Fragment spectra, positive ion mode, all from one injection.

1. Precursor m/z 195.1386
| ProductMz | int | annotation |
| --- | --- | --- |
| 89.060 | 22.8 |  |
| 107.086 | 16.8 | C8H11+ loss of C4H8O2 |
| 109.101 | 16.3 | C8H13+ loss of C4H6O2 |
| 113.964 | 21.0 |  |
| 119.086 | 23.9 | C9H11+ loss of C3H8O2 |
| 119.951 | 17.2 |  |
| 121.102 | 63.1 | C9H13+ loss of C3H6O2 |
| 125.964 | 16.4 |  |
| 126.972 | 20.6 |  |
| 131.951 | 24.0 |  |
| 135.044 | 42.8 |  |
| 135.117 | 28.4 | C10H15+ loss of C2H4O2 |
| 136.048 | 16.8 |  |
| 137.097 | 100.0 | C9H13O+ loss of C3H6O |
| 149.962 | 35.5 |  |
| 172.978 | 22.7 |  |
| 177.128 | 23.5 | C12H17O+ loss of H2O |
| 195.139 | 25.6 | C12H19O2+ precursor |
What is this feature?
Likely formula C12H18O2 ([M+H]+, ion C12H19O2+). Estimated probability 0.82. tR 213 s.

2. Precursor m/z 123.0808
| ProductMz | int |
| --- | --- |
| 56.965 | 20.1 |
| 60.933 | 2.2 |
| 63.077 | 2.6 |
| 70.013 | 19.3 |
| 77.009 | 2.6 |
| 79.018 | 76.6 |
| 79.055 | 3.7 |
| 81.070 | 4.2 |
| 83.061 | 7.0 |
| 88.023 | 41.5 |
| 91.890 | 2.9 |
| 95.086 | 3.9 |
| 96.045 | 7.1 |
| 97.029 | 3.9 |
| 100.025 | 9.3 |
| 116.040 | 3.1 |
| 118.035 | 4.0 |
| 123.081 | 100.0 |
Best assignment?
Ion formula C8H11O+; adduct and structure open. May be an in-source fragment. tR 214 s.

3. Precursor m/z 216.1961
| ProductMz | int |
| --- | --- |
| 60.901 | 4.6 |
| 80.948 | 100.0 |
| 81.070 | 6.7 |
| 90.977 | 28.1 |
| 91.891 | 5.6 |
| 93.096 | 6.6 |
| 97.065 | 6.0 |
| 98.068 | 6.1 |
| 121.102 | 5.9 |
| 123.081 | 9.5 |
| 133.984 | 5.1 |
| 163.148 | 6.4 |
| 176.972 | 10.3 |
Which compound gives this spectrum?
Likely formula C12H22O2 ([M+NH4]+, ion C12H26NO2+). Much of the strong signal is not assigned to this ion. tR 216 s.
